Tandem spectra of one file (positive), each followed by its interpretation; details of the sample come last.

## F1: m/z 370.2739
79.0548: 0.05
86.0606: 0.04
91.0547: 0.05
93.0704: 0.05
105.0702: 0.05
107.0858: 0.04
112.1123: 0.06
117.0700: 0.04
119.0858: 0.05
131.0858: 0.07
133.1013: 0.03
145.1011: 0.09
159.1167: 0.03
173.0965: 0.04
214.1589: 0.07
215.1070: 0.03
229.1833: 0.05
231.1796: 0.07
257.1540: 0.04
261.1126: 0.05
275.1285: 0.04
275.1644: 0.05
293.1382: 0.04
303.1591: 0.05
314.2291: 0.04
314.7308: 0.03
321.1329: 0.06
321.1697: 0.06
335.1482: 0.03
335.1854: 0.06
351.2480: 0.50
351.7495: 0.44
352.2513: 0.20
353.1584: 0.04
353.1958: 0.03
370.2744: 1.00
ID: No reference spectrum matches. Formula: undetermined. By mass alone: 159.1167 C12H15+, 145.1011 C11H13+, 133.1013 C10H13+, 131.0858 C10H11+, 119.0858 C9H11+, 117.0700 C9H9+, 112.1123 C7H14N+, 107.0858 C8H11+, 105.0702 C8H9+, 93.0704 C7H9+, 91.0547 C7H7+, 86.0606 C4H8NO+, 79.0548 C6H7+. RT 512 s.

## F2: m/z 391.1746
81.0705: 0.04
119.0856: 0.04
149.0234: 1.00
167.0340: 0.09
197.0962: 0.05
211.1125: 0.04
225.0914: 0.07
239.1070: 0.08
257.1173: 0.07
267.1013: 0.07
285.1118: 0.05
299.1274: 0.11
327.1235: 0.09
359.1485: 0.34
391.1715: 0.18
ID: Likely formula C21H26O7 ([M+H]+, ion C21H27O7+). Confidence 0.84. RT 513 s.
Fragment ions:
- 391.1715: C21H27O7+ (precursor)
- 359.1485: C20H23O6+ (CH4O lost)
- 327.1235: C19H19O5+ (C2H8O2 lost)
- 299.1274: C18H19O4+ (C3H8O3 lost)
- 285.1118: C17H17O4+
- 257.1173: C16H17O3+
- 239.1070: C16H15O2+
- 225.0914: C15H13O2+
- 211.1125: C15H15O+
- 197.0962: C14H13O+
- 167.0340: C8H7O4+
- 149.0234: C8H5O3+
- 119.0856: C9H11+
- 81.0705: C6H9+

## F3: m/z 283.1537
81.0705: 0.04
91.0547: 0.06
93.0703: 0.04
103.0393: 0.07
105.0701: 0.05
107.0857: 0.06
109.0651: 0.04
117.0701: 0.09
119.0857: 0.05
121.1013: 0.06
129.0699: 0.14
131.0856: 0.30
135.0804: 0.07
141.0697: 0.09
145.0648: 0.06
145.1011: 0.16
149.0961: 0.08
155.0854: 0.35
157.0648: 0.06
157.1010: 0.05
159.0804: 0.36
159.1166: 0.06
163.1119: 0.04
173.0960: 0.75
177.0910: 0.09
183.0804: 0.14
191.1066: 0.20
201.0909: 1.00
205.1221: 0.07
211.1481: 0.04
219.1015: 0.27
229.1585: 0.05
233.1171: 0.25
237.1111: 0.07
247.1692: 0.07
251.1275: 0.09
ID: Likely formula C15H22O5 ([M+H]+, ion C15H23O5+). Confidence 0.89. RT 517 s.
Fragment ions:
- 251.1275: C14H19O4+ (CH4O lost)
- 233.1171: C14H17O3+ (CH6O2 lost)
- 219.1015: C13H15O3+ (C2H8O2 lost)
- 205.1221: C13H17O2+ (C2H6O3 lost)
- 201.0909: C13H13O2+ (C2H10O3 lost)
- 191.1066: C12H15O2+ (C3H8O3 lost)
- 183.0804: C13H11O+
- 177.0910: C11H13O2+
- 173.0960: C12H13O+
- 163.1119: C11H15O+
- 159.1166: C12H15+
- 157.1010: C12H13+
- 155.0854: C12H11+
- 149.0961: C10H13O+
- 145.1011: C11H13+
- 145.0648: C10H9O+
- 141.0697: C11H9+
- 135.0804: C9H11O+
- 131.0856: C10H11+
- 129.0699: C10H9+
- 121.1013: C9H13+
- 119.0857: C9H11+
- 117.0701: C9H9+
- 109.0651: C7H9O+
- 107.0857: C8H11+
- 105.0701: C8H9+
- 103.0393: C4H7O3+
- 93.0703: C7H9+
- 91.0547: C7H7+
- 81.0705: C6H9+

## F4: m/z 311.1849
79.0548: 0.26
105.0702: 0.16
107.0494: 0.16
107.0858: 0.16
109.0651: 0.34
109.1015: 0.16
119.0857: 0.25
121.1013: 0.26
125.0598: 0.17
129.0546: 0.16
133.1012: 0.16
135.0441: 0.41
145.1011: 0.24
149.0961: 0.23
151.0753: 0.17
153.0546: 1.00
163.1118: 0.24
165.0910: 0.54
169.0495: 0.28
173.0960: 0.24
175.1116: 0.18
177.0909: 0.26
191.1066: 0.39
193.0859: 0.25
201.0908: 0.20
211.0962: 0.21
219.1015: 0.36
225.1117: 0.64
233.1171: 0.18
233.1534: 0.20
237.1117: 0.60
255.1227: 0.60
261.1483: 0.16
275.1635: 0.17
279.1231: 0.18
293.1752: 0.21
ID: Likely formula C17H26O5 ([M+H]+, ion C17H27O5+). Confidence 0.75. RT 518 s.
Fragment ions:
- 293.1752: C17H25O4+ (H2O lost)
- 261.1483: C16H21O3+ (CH6O2 lost)
- 255.1227: C13H19O5+ (C4H8 lost)
- 237.1117: C13H17O4+ (C4H10O lost)
- 233.1534: C15H21O2+ (C2H6O3 lost)
- 233.1171: C14H17O3+ (C3H10O2 lost)
- 225.1117: C12H17O4+ (C5H10O lost)
- 211.0962: C11H15O4+
- 193.0859: C11H13O3+
- 191.1066: C12H15O2+
- 177.0909: C11H13O2+
- 175.1116: C12H15O+
- 169.0495: C8H9O4+
- 165.0910: C10H13O2+
- 163.1118: C11H15O+
- 153.0546: C8H9O3+
- 151.0753: C9H11O2+
- 149.0961: C10H13O+
- 145.1011: C11H13+
- 135.0441: C8H7O2+
- 133.1012: C10H13+
- 129.0546: C6H9O3+
- 125.0598: C7H9O2+
- 121.1013: C9H13+
- 119.0857: C9H11+
- 109.1015: C8H13+
- 109.0651: C7H9O+
- 107.0858: C8H11+
- 107.0494: C7H7O+
- 105.0702: C8H9+
- 79.0548: C6H7+

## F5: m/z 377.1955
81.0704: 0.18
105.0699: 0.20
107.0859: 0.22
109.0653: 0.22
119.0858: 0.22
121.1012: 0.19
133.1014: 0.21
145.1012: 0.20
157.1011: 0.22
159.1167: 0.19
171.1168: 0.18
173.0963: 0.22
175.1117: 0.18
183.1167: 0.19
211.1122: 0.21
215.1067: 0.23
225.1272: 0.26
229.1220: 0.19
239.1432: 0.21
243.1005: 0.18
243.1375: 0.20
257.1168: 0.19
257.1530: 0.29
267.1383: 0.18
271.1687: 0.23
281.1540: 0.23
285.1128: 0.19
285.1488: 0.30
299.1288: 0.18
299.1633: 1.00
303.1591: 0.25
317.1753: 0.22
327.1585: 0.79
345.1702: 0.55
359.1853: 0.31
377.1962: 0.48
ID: Likely formula C21H28O6 ([M+H]+, ion C21H29O6+). Class: Prenol lipids. Confidence 0.87. RT 519 s.
Fragment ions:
- 377.1962: C21H29O6+ (precursor)
- 359.1853: C21H27O5+ (H2O lost)
- 345.1702: C20H25O5+ (CH4O lost)
- 317.1753: C19H25O4+ (C2H4O2 lost)
- 303.1591: C18H23O4+ (C3H6O2 lost)
- 299.1288: C18H19O4+ (C3H10O2 lost)
- 285.1488: C18H21O3+ (C3H8O3 lost)
- 281.1540: C19H21O2+ (C2H8O4 lost)
- 267.1383: C18H19O2+
- 257.1168: C16H17O3+
- 243.1375: C16H19O2+
- 239.1432: C17H19O+
- 229.1220: C15H17O2+
- 225.1272: C16H17O+
- 215.1067: C14H15O2+
- 211.1122: C15H15O+
- 183.1167: C14H15+
- 175.1117: C12H15O+
- 173.0963: C12H13O+
- 171.1168: C13H15+
- 159.1167: C12H15+
- 157.1011: C12H13+
- 145.1012: C11H13+
- 133.1014: C10H13+
- 121.1012: C9H13+
- 119.0858: C9H11+
- 109.0653: C7H9O+
- 107.0859: C8H11+
- 105.0699: C8H9+
- 81.0704: C6H9+

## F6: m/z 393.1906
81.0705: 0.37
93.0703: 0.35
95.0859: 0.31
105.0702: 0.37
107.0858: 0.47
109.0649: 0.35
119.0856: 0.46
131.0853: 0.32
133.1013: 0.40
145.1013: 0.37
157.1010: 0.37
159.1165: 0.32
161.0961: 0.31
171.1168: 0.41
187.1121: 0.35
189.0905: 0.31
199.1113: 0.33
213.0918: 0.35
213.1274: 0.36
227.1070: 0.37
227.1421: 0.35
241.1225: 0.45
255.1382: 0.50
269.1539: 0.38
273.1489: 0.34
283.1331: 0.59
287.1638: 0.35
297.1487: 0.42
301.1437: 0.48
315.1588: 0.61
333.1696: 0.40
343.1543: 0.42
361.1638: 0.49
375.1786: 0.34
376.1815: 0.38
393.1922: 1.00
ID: Composition C21H29O7+; not identified further. This scan alone may not settle the call. Confidence 0.97. RT 520 s.
Fragment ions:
- 393.1922: C21H29O7+ (precursor)
- 343.1543: C20H23O5+ (CH6O2 lost)
- 333.1696: C19H25O5+ (C2H4O2 lost)
- 315.1588: C19H23O4+ (C2H6O3 lost)
- 301.1437: C18H21O4+ (C3H8O3 lost)
- 297.1487: C19H21O3+ (C2H8O4 lost)
- 287.1638: C18H23O3+
- 283.1331: C18H19O3+
- 273.1489: C17H21O3+
- 269.1539: C18H21O2+
- 255.1382: C17H19O2+
- 241.1225: C16H17O2+
- 227.1070: C15H15O2+
- 213.1274: C15H17O+
- 213.0918: C14H13O2+
- 199.1113: C14H15O+
- 189.0905: C12H13O2+
- 187.1121: C13H15O+
- 171.1168: C13H15+
- 161.0961: C11H13O+
- 159.1165: C12H15+
- 157.1010: C12H13+
- 145.1013: C11H13+
- 133.1013: C10H13+
- 131.0853: C10H11+
- 119.0856: C9H11+
- 109.0649: C7H9O+
- 107.0858: C8H11+
- 105.0702: C8H9+
- 95.0859: C7H11+
- 93.0703: C7H9+
- 81.0705: C6H9+

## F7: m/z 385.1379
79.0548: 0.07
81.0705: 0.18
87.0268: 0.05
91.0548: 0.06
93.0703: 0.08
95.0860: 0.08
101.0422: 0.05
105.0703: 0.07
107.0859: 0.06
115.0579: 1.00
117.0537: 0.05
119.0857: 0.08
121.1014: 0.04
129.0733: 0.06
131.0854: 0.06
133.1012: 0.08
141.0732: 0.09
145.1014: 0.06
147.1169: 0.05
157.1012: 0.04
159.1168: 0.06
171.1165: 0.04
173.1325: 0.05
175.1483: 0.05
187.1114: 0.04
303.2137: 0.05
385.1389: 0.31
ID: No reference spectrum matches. Formula: undetermined. By mass alone: 173.1325 C13H17+, 159.1168 C12H15+, 145.1014 C11H13+, 133.1012 C10H13+, 131.0854 C10H11+, 119.0857 C9H11+, 107.0859 C8H11+, 105.0703 C8H9+, 95.0860 C7H11+, 93.0703 C7H9+, 91.0548 C7H7+, 81.0705 C6H9+, 79.0548 C6H7+. RT 522 s.

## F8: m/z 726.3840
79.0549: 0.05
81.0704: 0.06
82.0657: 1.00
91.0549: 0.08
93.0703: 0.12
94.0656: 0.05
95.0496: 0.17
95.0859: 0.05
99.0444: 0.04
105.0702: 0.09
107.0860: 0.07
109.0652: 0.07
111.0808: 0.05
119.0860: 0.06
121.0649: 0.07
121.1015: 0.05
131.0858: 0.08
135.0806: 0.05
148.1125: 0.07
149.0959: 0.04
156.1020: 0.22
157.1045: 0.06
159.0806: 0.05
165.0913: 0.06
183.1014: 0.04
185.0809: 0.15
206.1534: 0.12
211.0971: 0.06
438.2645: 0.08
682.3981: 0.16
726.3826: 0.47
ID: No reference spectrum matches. Ranked ion formulas (unconfirmed): C40H56NO11+ (score 0.52, explains 91%). If right, neutral C40H55NO11, [M+H]+. Assuming C40H56NO11+: fragment formulas: 682.3981 C39H56NO9+, 438.2645 C27H36NO4+, 211.0971 C11H15O4+, 185.0809 C9H13O4+, 183.1014 C10H15O3+, 165.0913 C10H13O2+, 159.0806 C11H11O+, 156.1020 C8H14NO2+, 149.0959 C10H13O+, 148.1125 C10H14N+, 135.0806 C9H11O+, 131.0858 C10H11+, 121.1015 C9H13+, 121.0649 C8H9O+, 119.0860 C9H11+, 111.0808 C7H11O+, 109.0652 C7H9O+, 107.0860 C8H11+, 105.0702 C8H9+, 99.0444 C5H7O2+, 95.0859 C7H11+, 95.0496 C6H7O+, 94.0656 C6H8N+, 93.0703 C7H9+, 91.0549 C7H7+, 82.0657 C5H8N+, 81.0704 C6H9+, 79.0549 C6H7+. RT 523 s.

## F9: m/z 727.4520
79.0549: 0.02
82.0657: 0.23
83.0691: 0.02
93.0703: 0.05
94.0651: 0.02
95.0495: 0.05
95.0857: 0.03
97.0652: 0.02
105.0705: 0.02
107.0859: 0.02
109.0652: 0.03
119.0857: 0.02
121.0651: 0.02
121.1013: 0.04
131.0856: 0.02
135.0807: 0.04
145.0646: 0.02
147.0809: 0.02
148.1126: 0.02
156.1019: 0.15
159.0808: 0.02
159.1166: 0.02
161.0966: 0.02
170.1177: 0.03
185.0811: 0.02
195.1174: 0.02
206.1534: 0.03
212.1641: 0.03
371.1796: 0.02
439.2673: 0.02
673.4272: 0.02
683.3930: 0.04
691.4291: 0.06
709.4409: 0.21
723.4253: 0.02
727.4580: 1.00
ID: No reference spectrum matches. Formula: undetermined. By mass alone: 170.1177 C9H16NO2+, 156.1019 C8H14NO2+, 148.1126 C10H14N+, 145.0646 C10H9O+, 135.0807 C9H11O+, 131.0856 C10H11+, 121.1013 C9H13+, 121.0651 C8H9O+, 119.0857 C9H11+, 109.0652 C7H9O+, 107.0859 C8H11+, 105.0705 C8H9+, 97.0652 C6H9O+, 95.0857 C7H11+, 95.0495 C6H7O+, 94.0651 C6H8N+, 93.0703 C7H9+, 82.0657 C5H8N+, 79.0549 C6H7+. RT 523 s.

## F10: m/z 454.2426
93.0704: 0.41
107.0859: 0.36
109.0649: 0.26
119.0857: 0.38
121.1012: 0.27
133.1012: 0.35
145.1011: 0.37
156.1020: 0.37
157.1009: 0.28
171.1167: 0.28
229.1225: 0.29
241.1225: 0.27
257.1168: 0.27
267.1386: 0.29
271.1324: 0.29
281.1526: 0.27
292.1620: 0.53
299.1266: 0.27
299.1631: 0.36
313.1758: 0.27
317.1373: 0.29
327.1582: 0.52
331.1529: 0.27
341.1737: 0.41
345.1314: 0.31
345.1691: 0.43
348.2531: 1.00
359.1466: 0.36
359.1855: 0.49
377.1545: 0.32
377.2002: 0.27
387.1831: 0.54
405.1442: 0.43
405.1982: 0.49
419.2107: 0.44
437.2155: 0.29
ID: Composition C23H36NO8+; not identified further. RT 525 s.

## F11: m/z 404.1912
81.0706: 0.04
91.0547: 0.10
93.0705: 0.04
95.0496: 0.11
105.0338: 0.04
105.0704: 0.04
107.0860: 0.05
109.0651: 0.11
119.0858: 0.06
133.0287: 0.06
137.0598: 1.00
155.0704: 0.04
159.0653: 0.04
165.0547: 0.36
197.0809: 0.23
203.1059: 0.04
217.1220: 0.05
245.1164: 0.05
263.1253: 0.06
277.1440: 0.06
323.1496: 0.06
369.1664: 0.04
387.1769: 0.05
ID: Ion formula probably C18H30NO9+. Confidence 0.56. RT 527 s.
Fragment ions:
- 323.1496: C17H23O6+ (CH7NO3 lost)
- 277.1440: C16H21O4+
- 217.1220: C14H17O2+
- 197.0809: C10H13O4+
- 165.0547: C9H9O3+
- 159.0653: C7H11O4+
- 155.0704: C8H11O3+
- 137.0598: C8H9O2+
- 133.0287: C8H5O2+
- 119.0858: C9H11+
- 109.0651: C7H9O+
- 107.0860: C8H11+
- 105.0704: C8H9+
- 105.0338: C7H5O+
- 95.0496: C6H7O+
- 93.0705: C7H9+
- 91.0547: C7H7+
- 81.0706: C6H9+

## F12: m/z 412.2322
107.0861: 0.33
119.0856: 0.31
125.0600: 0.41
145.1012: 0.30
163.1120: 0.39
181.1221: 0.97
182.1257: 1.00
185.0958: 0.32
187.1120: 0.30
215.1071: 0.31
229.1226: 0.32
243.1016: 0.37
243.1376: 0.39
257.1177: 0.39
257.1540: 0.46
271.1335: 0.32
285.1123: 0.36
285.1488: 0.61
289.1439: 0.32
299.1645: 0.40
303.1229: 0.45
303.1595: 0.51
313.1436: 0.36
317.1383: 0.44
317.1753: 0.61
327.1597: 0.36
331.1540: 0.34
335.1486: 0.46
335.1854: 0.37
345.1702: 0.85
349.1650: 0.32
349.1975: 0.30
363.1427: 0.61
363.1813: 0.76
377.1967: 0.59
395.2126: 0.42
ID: Likely formula C21H30O7 ([M+NH4]+, ion C21H34NO7+). Confidence 0.98. RT 528 s.
Fragment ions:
- 377.1967: C21H29O6+ (H2O + NH3 lost)
- 363.1813: C20H27O6+ (CH7NO lost)
- 349.1650: C19H25O6+ (C2H9NO lost)
- 345.1702: C20H25O5+ (CH9NO2 lost)
- 335.1854: C19H27O5+ (C2H7NO2 lost)
- 335.1486: C18H23O6+ (C3H11NO lost)
- 331.1540: C19H23O5+ (C2H11NO2 lost)
- 327.1597: C20H23O4+ (CH11NO3 lost)
- 317.1753: C19H25O4+ (C2H9NO3 lost)
- 317.1383: C18H21O5+ (C3H13NO2 lost)
- 313.1436: C19H21O4+ (C2H13NO3 lost)
- 303.1595: C18H23O4+
- 299.1645: C19H23O3+
- 285.1488: C18H21O3+
- 215.1071: C14H15O2+
- 187.1120: C13H15O+
- 185.0958: C13H13O+
- 181.1221: C11H17O2+
- 163.1120: C11H15O+
- 145.1012: C11H13+
- 125.0600: C7H9O2+
- 119.0856: C9H11+
- 107.0861: C8H11+

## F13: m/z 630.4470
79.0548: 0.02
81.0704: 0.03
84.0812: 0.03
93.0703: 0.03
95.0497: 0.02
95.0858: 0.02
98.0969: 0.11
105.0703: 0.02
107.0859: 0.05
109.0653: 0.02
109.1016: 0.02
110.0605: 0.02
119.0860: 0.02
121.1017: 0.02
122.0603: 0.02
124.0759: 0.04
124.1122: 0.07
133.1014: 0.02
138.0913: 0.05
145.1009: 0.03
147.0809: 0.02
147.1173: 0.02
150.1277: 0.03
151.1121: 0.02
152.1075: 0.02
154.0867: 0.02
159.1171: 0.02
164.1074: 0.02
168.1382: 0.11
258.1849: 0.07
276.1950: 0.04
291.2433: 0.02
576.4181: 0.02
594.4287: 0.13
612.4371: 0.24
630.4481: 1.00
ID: Likely formula C36H59N3O6 ([M+H]+, ion C36H60N3O6+). Confidence 0.87. RT 535 s.
Fragment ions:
- 630.4481: C36H60N3O6+ (precursor)
- 612.4371: C36H58N3O5+ (H2O lost)
- 594.4287: C36H56N3O4+ (2 H2O lost)
- 576.4181: C36H54N3O3+ (3 H2O lost)
- 291.2433: C18H31N2O+
- 258.1849: C17H24NO+
- 168.1382: C10H18NO+
- 164.1074: C10H14NO+
- 159.1171: C12H15+
- 154.0867: C8H12NO2+
- 152.1075: C9H14NO+
- 151.1121: C10H15O+
- 150.1277: C10H16N+
- 147.1173: C11H15+
- 147.0809: C10H11O+
- 145.1009: C11H13+
- 138.0913: C8H12NO+
- 133.1014: C10H13+
- 124.1122: C8H14N+
- 124.0759: C7H10NO+
- 122.0603: C7H8NO+
- 121.1017: C9H13+
- 119.0860: C9H11+
- 110.0605: C6H8NO+
- 109.1016: C8H13+
- 109.0653: C7H9O+
- 107.0859: C8H11+
- 105.0703: C8H9+
- 98.0969: C6H12N+
- 95.0858: C7H11+
- 95.0497: C6H7O+
- 93.0703: C7H9+
- 84.0812: C5H10N+
- 81.0704: C6H9+
- 79.0548: C6H7+

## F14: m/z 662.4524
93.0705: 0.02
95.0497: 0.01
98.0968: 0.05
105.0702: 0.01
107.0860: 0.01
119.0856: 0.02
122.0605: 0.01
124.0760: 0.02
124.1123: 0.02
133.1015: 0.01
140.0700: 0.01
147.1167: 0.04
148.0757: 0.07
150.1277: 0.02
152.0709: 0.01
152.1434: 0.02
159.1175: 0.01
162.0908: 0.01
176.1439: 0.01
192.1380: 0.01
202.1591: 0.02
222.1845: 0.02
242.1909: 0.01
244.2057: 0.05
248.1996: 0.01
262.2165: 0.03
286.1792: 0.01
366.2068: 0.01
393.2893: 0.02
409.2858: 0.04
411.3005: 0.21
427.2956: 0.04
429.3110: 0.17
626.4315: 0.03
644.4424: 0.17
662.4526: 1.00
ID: Ion formula probably C40H60N3O5+. Confidence 0.81. RT 536 s.
Fragment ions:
- 662.4526: C40H60N3O5+ (precursor)
- 644.4424: C40H58N3O4+ (H2O lost)
- 626.4315: C40H56N3O3+ (2 H2O lost)
- 429.3110: C26H41N2O3+
- 427.2956: C26H39N2O3+
- 411.3005: C26H39N2O2+
- 409.2858: C26H37N2O2+
- 393.2893: C23H39NO4+•
- 366.2068: C23H28NO3+
- 262.2165: C17H28NO+
- 244.2057: C17H26N+
- 242.1909: C17H24N+
- 202.1591: C14H20N+
- 192.1380: C12H18NO+
- 176.1439: C12H18N+
- 162.0908: C10H12NO+
- 159.1175: C12H15+
- 152.1434: C10H18N+
- 152.0709: C8H10NO2+
- 150.1277: C10H16N+
- 148.0757: C9H10NO+
- 147.1167: C11H15+
- 140.0700: C7H10NO2+
- 133.1015: C10H13+
- 124.1123: C8H14N+
- 124.0760: C7H10NO+
- 122.0605: C7H8NO+
- 119.0856: C9H11+
- 107.0860: C8H11+
- 105.0702: C8H9+
- 98.0968: C6H12N+
- 95.0497: C6H7O+
- 93.0705: C7H9+

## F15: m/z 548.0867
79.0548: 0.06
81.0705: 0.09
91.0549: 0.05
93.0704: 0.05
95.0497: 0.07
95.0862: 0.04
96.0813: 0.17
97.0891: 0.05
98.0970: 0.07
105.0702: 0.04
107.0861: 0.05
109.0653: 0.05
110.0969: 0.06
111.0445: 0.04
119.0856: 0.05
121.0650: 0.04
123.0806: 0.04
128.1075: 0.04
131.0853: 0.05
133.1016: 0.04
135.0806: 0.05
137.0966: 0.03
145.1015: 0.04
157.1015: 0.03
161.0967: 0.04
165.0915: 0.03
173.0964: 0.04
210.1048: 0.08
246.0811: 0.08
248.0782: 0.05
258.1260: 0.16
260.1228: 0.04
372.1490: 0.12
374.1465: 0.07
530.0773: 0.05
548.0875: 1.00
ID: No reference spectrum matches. Formula: undetermined. Losses from the precursor: H2O to 530.0773. By mass alone: 165.0915 C10H13O2+, 157.1015 C12H13+, 145.1015 C11H13+, 137.0966 C9H13O+, 135.0806 C9H11O+, 133.1016 C10H13+, 131.0853 C10H11+, 128.1075 C7H14NO+, 123.0806 C8H11O+, 121.0650 C8H9O+, 119.0856 C9H11+, 111.0445 C6H7O2+, 110.0969 C7H12N+, 109.0653 C7H9O+, 107.0861 C8H11+, 105.0702 C8H9+, 98.0970 C6H12N+, 96.0813 C6H10N+, 95.0862 C7H11+, 95.0497 C6H7O+, 93.0704 C7H9+, 91.0549 C7H7+, 81.0705 C6H9+, 79.0548 C6H7+. RT 537 s.

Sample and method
Source given for the study: environmental samples
Instrument: Q Exactive
Material: seawater dissolved organic matter
Setting: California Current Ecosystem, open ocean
Extract: solid-phase extraction, PPL cartridge
Study: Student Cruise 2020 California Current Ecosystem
Keywords: DOM, Ocean, CCE
Accession: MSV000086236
